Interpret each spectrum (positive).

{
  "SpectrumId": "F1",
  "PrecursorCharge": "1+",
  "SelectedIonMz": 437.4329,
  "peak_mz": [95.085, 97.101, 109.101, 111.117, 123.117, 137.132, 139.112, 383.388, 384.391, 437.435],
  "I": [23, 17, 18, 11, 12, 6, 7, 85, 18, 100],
  "ann": ["C7H11+", "C7H13+", "C8H13+", "C8H15+", "C9H15+", "C10H17+", "C9H15O+", "C25H51O2+ (loss of C4H6)", "", "precursor"]
}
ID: Ion formula probably C29H57O2+. This ion alone may not settle the call. (p = 0.60). tR 59.8 min.

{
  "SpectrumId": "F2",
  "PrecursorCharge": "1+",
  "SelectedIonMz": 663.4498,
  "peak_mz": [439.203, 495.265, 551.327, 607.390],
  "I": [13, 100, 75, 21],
  "ann": ["C26H32O4P+", "C30H40O4P+ (loss of C12H24)", "C34H48O4P+ (loss of C8H16)", "C38H56O4P+ (loss of C4H8)"]
}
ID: Likely Tris(2,4-di-tert-butylphenyl)phosphate, CC(C)(C)c1ccc(OP(=O)(Oc2ccc(C(C)(C)C)cc2C(C)(C)C)Oc2ccc(C(C)(C)C)cc2C(C)(C)C)c(C(C)(C)C)c1 or a close isomer (C42H63O4P, [M+H]+). Class: Organic phosphoric acids and derivatives. (p = 0.75). tR 59.8 min.
Structure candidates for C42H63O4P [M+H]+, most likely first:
- Tris(2,4-di-tert-butylphenyl)phosphate, CC(C)(C)c1ccc(OP(=O)(Oc2ccc(C(C)(C)C)cc2C(C)(C)C)Oc2ccc(C(C)(C)C)cc2C(C)(C)C)c(C(C)(C)C)c1 (40%)
- tris(3,5-ditert-butylphenyl) phosphate, CC(C)(C)c1cc(OP(=O)(Oc2cc(C(C)(C)C)cc(C(C)(C)C)c2)Oc2cc(C(C)(C)C)cc(C(C)(C)C)c2)cc(C(C)(C)C)c1 (4%)
- none of these (56%)

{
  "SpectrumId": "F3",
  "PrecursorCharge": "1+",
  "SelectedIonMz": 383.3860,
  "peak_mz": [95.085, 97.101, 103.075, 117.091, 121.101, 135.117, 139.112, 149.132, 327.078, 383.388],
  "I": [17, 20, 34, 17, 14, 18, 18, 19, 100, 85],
  "ann": ["C7H11+", "C7H13+", "C5H11O2+", "C6H13O2+", "C9H13+", "C10H15+", "C9H15O+", "C11H17+", "", "precursor"]
}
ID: C25H51O2+; most likely C25H50O2 as [M+H]+. No structure assigned. Class: Fatty Acyls. (p = 0.87). tR 59.8 min.
Structure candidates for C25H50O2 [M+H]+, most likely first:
- Methyl tetracosanoate, CCCCCCCCCCCCCCCCCCCCCCCC(=O)OC (38%)
- none of these (62%)

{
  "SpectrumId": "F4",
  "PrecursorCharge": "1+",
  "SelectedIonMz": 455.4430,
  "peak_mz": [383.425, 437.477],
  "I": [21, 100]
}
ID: Ion formula probably C29H59O3+. This scan alone may not settle the call. Much of the strong signal is not assigned to this ion. tR 59.8 min.

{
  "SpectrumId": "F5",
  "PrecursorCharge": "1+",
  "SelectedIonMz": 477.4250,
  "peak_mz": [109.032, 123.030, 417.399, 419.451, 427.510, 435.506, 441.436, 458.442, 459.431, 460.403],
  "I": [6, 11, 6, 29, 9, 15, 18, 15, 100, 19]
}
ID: Ion formula probably C29H58NaO3+. This ion alone may not settle the call. tR 59.9 min.

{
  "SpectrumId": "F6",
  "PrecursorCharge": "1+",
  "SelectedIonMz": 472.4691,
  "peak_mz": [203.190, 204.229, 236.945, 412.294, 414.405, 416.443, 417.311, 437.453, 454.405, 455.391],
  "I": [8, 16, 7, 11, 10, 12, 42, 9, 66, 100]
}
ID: Ion formula probably C29H62NO3+. This scan alone may not settle the call. Much of the strong signal is not assigned to this ion. tR 59.9 min.

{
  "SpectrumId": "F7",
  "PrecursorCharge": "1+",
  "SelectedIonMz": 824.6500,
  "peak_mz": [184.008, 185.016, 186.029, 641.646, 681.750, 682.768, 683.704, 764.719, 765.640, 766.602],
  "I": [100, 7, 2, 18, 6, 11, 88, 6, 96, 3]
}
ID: Ion formula probably C48H91NO7P+. This scan alone may not settle the call. tR 59.9 min.

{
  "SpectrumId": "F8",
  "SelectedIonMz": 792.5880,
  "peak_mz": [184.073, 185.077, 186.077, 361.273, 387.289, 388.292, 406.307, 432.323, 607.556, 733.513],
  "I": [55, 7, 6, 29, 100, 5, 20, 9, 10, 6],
  "ann": ["C5H15NO4P+", "", "", "C23H37O3+", "C25H39O3+", "", "C21H45NO4P+", "C23H47NO4P+", "", "C43H74O7P+ (loss of C3H9N)"]
}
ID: Ion formula probably C46H83NO7P+. Class: Glycerophospholipids. (p = 0.80). tR 60.0 min.

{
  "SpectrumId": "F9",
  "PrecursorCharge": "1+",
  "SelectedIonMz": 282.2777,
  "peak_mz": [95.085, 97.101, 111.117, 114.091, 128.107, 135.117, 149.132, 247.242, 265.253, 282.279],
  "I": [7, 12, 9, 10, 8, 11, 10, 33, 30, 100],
  "ann": ["C7H11+ (loss of C11H25NO)", "C7H13+ (loss of C11H23NO)", "C8H15+ (loss of C10H21NO)", "C6H12NO+ (loss of C12H24)", "C7H14NO+ (loss of C11H22)", "C10H15+ (loss of C8H21NO)", "C11H17+ (loss of C7H19NO)", "C18H31+ (loss of H2O + NH3)", "C18H33O+ (loss of NH3)", "precursor"]
}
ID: Tentatively the lipid FA 18:1 amide (C18H35NO, [M+H]+). (p = 0.61). tR 60.1 min.

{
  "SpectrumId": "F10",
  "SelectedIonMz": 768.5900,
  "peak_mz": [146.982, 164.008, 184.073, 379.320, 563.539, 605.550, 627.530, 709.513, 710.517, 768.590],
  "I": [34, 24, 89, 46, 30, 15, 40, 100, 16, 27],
  "ann": ["", "", "C5H15NO4P+", "C24H43O3+", "C37H71O3+", "C39H73O4+ (loss of C5H10NO3P)", "", "C41H74O7P+ (loss of C3H9N)", "", "precursor"]
}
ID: Ion formula probably C44H83NO7P+. This scan alone may not settle the call. (p = 0.53). tR 60.1 min.

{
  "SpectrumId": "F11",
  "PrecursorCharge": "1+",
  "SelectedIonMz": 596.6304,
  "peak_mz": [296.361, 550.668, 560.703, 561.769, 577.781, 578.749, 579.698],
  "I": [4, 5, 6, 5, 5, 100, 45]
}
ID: Ion formula probably C39H82NO2+. This scan alone may not settle the call. tR 60.2 min.

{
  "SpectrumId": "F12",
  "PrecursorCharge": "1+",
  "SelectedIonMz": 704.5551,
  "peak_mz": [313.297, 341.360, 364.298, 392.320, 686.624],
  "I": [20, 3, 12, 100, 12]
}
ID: Composition C39H79NO7P+; not identified further. This scan alone may not settle the call. Much of the strong signal is not assigned to this ion. tR 60.3 min.

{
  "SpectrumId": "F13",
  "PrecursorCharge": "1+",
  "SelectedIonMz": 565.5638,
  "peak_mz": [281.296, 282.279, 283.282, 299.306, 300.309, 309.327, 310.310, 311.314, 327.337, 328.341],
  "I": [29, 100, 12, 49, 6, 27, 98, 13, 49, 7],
  "ann": ["C18H37N2+", "C18H36NO+", "", "C18H39N2O+", "", "C20H41N2+", "C20H40NO+", "", "C20H43N2O+", ""]
}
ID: Likely N-[2-(hexadecanoylamino)ethyl]octadecanamide, CCCCCCCCCCCCCCCCCC(=O)NCCNC(=O)CCCCCCCCCCCCCCC or a close isomer (C36H72N2O2, [M+H]+). (p = 0.73). tR 60.3 min.
Structure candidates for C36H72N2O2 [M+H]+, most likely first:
- N-[2-(hexadecanoylamino)ethyl]octadecanamide, CCCCCCCCCCCCCCCCCC(=O)NCCNC(=O)CCCCCCCCCCCCCCC (73%)
- none of these (27%)

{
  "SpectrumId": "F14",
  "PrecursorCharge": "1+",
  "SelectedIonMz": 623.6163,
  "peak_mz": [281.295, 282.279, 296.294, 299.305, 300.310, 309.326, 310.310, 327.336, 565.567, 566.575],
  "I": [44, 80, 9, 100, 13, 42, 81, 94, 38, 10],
  "ann": ["C18H37N2+", "C18H36NO+", "C19H38NO+", "C18H39N2O+", "", "C20H41N2+", "C20H40NO+", "C20H43N2O+", "C36H73N2O2+ (loss of C2H6N2)", ""]
}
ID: Ion formula probably C38H79N4O2+. This scan alone may not settle the call. (p = 0.72). tR 60.3 min.
Structure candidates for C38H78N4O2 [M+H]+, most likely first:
- CCCCCCCCCCCCCCCC(=O)NCCNCCNCCNC(=O)CCCCCCCCCCCCCCC (27%)
- none of these (73%)

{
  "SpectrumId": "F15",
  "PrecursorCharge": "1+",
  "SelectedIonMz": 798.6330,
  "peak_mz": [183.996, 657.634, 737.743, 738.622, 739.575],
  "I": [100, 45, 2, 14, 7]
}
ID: Ion formula probably C46H89NO7P+. This scan alone may not settle the call. tR 60.4 min.

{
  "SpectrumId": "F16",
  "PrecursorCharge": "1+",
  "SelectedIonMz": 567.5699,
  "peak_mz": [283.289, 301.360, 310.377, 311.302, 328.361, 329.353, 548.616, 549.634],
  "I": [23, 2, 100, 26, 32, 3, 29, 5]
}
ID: Ion formula probably C36H73N2O2+. The selected precursor is its M+2 isotope peak. tR 60.4 min.

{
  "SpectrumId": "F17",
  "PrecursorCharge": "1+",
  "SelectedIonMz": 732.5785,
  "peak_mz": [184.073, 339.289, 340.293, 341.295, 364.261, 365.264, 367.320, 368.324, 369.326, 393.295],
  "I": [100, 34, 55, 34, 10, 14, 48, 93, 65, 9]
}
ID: Unassigned. tR 60.4 min.

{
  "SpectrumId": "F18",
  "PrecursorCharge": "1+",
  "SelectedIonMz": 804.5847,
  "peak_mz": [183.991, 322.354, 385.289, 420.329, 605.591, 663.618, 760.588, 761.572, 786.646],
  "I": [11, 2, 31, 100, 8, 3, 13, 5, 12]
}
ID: Composition C47H83NO7P+; not identified further. This scan alone may not settle the call. tR 60.5 min.

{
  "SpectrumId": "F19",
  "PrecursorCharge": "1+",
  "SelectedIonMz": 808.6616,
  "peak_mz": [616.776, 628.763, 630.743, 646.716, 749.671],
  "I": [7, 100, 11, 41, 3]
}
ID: Composition C48H90NO8+; not identified further. This scan alone may not settle the call. Much of the strong signal is not assigned to this ion. tR 60.5 min.

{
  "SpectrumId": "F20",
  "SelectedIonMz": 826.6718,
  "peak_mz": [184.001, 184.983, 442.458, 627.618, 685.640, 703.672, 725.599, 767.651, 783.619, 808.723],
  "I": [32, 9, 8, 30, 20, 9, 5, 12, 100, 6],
  "ann": ["C7H4O6+•", "", "", "", "", "", "", "", "C45H85NO9+•", ""]
}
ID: Tentatively the lipid HexCer 42:1;O4 (C48H93NO10, [M+H-H2O]+). This scan alone may not settle the call. (p = 0.66). tR 60.5 min.

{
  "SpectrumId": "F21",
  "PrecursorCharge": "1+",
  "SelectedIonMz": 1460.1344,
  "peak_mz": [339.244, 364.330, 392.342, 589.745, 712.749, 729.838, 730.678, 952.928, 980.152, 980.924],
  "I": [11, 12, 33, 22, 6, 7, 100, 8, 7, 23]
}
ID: Ion formula probably C82H161N2O14P2+. This ion alone may not settle the call. Much of the strong signal is not assigned to this ion. tR 60.5 min.

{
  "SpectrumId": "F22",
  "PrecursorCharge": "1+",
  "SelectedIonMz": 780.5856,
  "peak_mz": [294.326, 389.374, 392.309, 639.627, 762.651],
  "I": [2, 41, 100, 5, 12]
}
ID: Ion formula probably C45H83NO7P+. tR 60.6 min.

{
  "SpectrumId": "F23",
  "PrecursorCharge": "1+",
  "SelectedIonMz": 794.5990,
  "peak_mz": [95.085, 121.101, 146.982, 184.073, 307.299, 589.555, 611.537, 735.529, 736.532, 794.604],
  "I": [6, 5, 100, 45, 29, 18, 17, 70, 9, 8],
  "ann": ["C7H11+", "C9H13+", "C2H5NaO4P+", "", "C21H39O+", "", "", "C41H77NaO7P+ (loss of C3H9N)", "", "precursor"]
}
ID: Tentatively the lipid PC O-36:2 (C44H86NO7P, [M+Na]+). (p = 0.66). tR 60.6 min.

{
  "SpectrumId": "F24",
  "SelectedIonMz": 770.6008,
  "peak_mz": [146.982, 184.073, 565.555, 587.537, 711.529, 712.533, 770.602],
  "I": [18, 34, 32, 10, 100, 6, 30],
  "ann": ["C2H5NaO4P+", "", "C37H73O3+", "", "C39H77NaO7P+ (loss of C3H9N)", "", "precursor"]
}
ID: Ion formula probably C42H86NNaO7P+. Class: Glycerophospholipids. (p = 0.81). tR 60.7 min.

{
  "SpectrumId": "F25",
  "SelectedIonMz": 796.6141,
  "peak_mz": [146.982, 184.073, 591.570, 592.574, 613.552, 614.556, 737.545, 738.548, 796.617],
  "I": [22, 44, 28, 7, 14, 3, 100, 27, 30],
  "ann": ["C2H5NaO4P+", "", "C39H75O3+", "", "", "", "C41H79NaO7P+ (loss of C3H9N)", "", "precursor"]
}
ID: Ion formula probably C44H88NNaO7P+. Class: Glycerophospholipids. (p = 0.80). tR 60.7 min.

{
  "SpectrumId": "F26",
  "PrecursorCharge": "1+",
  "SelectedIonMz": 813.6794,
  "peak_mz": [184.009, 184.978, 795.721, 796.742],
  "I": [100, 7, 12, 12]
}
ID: Composition C47H94N2O6P+; not identified further. This ion alone may not settle the call. tR 61.0 min.

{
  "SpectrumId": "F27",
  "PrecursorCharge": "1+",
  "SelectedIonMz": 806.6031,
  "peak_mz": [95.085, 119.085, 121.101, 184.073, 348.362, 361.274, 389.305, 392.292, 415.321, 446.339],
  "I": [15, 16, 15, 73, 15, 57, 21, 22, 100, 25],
  "ann": ["C7H11+", "C9H11+", "C9H13+", "C5H15NO4P+", "C24H46N+", "C23H37O3+", "C25H41O3+", "C20H43NO4P+", "C27H43O3+", "C24H49NO4P+"]
}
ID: Ion formula probably C47H85NO7P+. (p = 0.69). tR 61.0 min.

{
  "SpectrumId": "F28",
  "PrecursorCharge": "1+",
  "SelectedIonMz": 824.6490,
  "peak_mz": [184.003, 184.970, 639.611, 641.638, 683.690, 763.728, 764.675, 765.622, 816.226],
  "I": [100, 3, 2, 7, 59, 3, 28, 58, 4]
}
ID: Ion formula probably C48H91NO7P+. This scan alone may not settle the call. tR 61.0 min.

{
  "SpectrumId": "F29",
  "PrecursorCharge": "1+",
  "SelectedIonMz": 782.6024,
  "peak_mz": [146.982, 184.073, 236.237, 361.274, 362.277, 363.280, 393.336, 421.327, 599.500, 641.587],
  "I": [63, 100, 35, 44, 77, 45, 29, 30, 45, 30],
  "ann": ["", "C5H15NO4P+", "C16H30N+", "C23H37O3+", "", "", "C25H45O3+", "", "", "C43H77O3+ (loss of C2H8NO4P)"]
}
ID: Ion formula probably C45H85NO7P+. This scan alone may not settle the call. (p = 0.72). tR 61.0 min.

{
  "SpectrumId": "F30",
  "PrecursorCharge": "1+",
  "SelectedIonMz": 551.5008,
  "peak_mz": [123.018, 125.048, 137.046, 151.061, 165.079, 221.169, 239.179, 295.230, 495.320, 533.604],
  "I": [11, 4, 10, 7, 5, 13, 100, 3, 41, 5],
  "ann": ["", "", "", "", "", "", "C18H23+", "", "", ""]
}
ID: Ion formula probably C35H67O4+. This scan alone may not settle the call. (p = 0.80). tR 61.1 min.

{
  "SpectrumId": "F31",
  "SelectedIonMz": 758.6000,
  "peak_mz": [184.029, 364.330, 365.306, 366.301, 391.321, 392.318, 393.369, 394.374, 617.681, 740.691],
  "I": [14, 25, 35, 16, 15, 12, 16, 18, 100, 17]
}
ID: Ion formula probably C43H85NO7P+. This scan alone may not settle the call. tR 61.1 min.

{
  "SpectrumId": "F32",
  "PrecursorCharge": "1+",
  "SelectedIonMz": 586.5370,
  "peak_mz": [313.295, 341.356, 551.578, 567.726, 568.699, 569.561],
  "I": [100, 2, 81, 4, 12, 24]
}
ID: Composition C35H72NO5+; not identified further. This scan alone may not settle the call. tR 61.1 min.

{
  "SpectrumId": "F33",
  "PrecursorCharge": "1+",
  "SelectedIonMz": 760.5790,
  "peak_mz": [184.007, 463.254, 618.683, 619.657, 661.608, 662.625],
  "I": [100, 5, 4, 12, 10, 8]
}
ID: Ion formula probably C42H83NO8P+. This scan alone may not settle the call. (p = 0.64). tR 61.2 min.

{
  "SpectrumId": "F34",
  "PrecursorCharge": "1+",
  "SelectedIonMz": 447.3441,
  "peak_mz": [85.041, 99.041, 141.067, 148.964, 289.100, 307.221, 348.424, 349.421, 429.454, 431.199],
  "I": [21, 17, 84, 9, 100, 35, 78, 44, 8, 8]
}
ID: Ion formula probably C28H47O4+. This scan alone may not settle the call. Much of the strong signal is not assigned to this ion. tR 61.2 min.

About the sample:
Species: Homo sapiens
Acquired on: LTQ Orbitrap Velos
Study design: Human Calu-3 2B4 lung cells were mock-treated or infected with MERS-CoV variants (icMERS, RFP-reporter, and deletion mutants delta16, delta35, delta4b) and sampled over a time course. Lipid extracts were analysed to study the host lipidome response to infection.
Sample metadata: time: 7 hours; treatment: MERS-CoV delta35 mutant infection; method: lipidomics, positive mode; material: Calu-3 2B4 cells
Dataset: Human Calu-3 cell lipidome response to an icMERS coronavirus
